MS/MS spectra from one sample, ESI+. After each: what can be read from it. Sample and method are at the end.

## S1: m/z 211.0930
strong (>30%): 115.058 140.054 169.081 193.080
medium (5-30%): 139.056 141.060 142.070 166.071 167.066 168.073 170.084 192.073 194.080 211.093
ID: Precursor loses C2H2O to 169.081, CH3NO to 166.071. It comes off at 2.5 min.

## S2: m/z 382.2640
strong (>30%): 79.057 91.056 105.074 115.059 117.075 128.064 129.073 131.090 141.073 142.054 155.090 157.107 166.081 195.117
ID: Unassigned. It comes off at 2.3 min.

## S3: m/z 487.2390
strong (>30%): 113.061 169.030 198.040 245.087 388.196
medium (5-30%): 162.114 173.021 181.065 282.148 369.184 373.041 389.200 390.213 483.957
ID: By mass alone: 162.114 C7H16NO3+. It comes off at 2.7 min.

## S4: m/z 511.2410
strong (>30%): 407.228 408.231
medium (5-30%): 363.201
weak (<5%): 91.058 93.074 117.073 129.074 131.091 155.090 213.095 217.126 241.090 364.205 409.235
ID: Tentative formulas, best first: C26H39O8S+ 0.10; C27H35N4O4S+ 0.09. It comes off at 2.6 min.

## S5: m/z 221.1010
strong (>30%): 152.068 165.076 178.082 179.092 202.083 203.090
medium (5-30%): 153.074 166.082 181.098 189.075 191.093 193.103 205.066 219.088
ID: Tentative formulas, best first: C13H17OS+ 0.77. Assuming C13H17OS+: assigned ions: 203.090 C13H15S+, 189.075 C12H13S+. Precursor loses H2O to 203.090, CH4O to 189.075. It comes off at 2.6 min.

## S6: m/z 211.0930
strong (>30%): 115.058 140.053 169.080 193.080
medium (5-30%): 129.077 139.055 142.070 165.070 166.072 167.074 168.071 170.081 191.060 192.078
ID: Unassigned. It comes off at 2.5 min.

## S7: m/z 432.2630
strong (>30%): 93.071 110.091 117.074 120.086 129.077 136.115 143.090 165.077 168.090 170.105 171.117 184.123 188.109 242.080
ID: By mass alone: 170.105 C6H12N5O+, 93.071 C7H9+. It comes off at 2.8 min.

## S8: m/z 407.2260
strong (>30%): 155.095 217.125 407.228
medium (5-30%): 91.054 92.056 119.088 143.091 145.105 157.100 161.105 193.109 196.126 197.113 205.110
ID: By mass alone: 91.054 C7H7+. Often a marker: 91.054 (benzyl or tropylium); isomers are possible. It comes off at 2.5 min.

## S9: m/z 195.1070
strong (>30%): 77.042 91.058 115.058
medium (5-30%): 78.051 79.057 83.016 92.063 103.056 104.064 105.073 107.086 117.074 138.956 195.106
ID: Tentative formulas, best first: C8H19O3S+ 0.46. It comes off at 2.2 min.

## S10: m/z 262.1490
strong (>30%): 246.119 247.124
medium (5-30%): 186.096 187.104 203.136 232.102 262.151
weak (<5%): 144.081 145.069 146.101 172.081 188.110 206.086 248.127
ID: Tentative formulas, best first: C12H24NO3S+ 0.78. Top candidate: [M+H]+ of C12H23NO3S. Assuming C12H24NO3S+: peaks explained: 246.119 C11H20NO3S+, 232.102 C10H18NO3S+, 206.086 C8H16NO3S+, 186.096 C9H16NOS+. It comes off at 2.8 min.

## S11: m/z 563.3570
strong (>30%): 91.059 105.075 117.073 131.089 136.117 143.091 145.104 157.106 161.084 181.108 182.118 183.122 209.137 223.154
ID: Unassigned. It comes off at 2.9 min.

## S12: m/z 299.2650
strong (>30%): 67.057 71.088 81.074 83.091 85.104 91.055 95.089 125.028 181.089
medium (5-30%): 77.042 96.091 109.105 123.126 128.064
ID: By mass alone: 91.055 C7H7+. Often a marker: 91.055 (benzyl or tropylium); isomers are possible. It comes off at 2.9 min.

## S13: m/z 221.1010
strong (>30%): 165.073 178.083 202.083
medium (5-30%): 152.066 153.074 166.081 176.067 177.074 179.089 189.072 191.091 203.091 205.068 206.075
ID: Precursor loses H2O to 203.091, CH2O to 191.091. It comes off at 2.6 min.

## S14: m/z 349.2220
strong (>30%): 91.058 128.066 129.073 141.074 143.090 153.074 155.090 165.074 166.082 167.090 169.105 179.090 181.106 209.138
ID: Tentative formulas, best first: C21H33O2S+ 0.80. Assuming C21H33O2S+: peaks explained: 209.138 C13H21S+, 181.106 C11H17S+, 179.090 C11H15S+, 169.105 C10H17S+, 167.090 C10H15S+, 165.074 C10H13S+, 155.090 C9H15S+, 153.074 C9H13S+, 143.090 C8H15S+, 141.074 C8H13S+, 129.073 C7H13S+, 91.058 C4H11S+. It comes off at 2.6 min.

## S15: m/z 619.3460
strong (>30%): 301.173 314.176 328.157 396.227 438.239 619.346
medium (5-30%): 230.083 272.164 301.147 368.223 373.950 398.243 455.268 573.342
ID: Tentative formulas, best first: C33H51N2O7S+ 0.09. It comes off at 2.4 min.

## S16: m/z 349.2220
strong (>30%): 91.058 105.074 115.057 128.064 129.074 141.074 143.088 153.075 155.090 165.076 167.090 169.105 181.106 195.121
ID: Tentative formulas, best first: C21H33O2S+ 0.20. It comes off at 2.5 min.

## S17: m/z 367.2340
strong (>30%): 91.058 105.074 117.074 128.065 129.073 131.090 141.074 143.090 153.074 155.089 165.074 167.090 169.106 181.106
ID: Tentative formulas, best first: C21H35O3S+ 0.11. It comes off at 2.6 min.

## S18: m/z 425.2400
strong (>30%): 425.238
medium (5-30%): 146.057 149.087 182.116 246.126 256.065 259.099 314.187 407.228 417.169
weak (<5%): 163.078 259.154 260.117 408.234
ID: Precursor loses H2O to 407.228. It comes off at 2.4 min.

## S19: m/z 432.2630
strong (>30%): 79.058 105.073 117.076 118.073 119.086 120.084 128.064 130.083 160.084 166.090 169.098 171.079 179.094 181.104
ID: By mass alone: 119.086 C9H11+. It comes off at 2.9 min.

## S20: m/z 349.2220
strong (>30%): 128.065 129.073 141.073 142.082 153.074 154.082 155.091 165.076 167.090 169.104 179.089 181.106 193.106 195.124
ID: Unassigned. It comes off at 2.5 min.

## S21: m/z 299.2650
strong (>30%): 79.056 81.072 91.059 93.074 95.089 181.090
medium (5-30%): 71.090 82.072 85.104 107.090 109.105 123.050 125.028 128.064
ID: Unassigned. It comes off at 2.9 min.

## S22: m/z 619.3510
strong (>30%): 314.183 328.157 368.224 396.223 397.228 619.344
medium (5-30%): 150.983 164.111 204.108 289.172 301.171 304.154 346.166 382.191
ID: No confident match or formula. It comes off at 2.2 min.

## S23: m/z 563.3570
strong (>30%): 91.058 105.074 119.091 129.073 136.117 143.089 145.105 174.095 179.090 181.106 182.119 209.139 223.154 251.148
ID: Not annotated. It comes off at 2.9 min.

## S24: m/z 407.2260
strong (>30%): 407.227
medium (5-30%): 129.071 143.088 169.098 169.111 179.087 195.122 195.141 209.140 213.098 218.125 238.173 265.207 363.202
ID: By mass alone: 169.098 C8H13N2O2+, 129.071 C10H9+. It comes off at 2.6 min.

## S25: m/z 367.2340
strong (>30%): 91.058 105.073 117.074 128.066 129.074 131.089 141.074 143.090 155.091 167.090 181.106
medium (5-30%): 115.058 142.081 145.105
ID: Tentative formulas, best first: C21H35O3S+ 0.58. Assuming C21H35O3S+: assigned ions: 181.106 C11H17S+, 167.090 C10H15S+, 145.105 C8H17S+, 143.090 C8H15S+, 141.074 C8H13S+, 131.089 C7H15S+, 129.074 C7H13S+, 117.074 C6H13S+, 115.058 C6H11S+, 105.073 C5H13S+, 91.058 C4H11S+. It comes off at 2.3 min.

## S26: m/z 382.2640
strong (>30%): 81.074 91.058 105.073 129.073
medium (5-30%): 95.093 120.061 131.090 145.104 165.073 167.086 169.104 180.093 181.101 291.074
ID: Unknown. It comes off at 2.4 min.

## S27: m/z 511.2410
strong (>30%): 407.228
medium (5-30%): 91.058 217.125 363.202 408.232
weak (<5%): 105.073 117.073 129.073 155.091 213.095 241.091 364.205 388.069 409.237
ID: Tentative formulas, best first: C26H39O8S+ 0.09; C27H35N4O4S+ 0.08. It comes off at 2.6 min.

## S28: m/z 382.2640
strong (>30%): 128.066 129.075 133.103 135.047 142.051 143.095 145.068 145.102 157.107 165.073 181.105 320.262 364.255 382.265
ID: By mass alone: 145.102 C11H13+, 142.051 C6H8NO3+. It comes off at 2.4 min.

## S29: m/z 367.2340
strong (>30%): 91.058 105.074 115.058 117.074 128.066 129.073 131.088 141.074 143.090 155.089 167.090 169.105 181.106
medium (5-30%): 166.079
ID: Tentative formulas, best first: C21H35O3S+ 0.09. It comes off at 2.3 min.

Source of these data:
Species: Bacillus velezensis and Gaeumannomyces graminis
Mass spectrometer: Xevo G2 Q-Tof
Preparation in this study: Extracts from agar cultures analysed by LC-MS on a Xevo G2 Q-Tof, centroid data; three injections per sample.
Setting: interaction zone
Treatment: co-culture with G. graminis
Title: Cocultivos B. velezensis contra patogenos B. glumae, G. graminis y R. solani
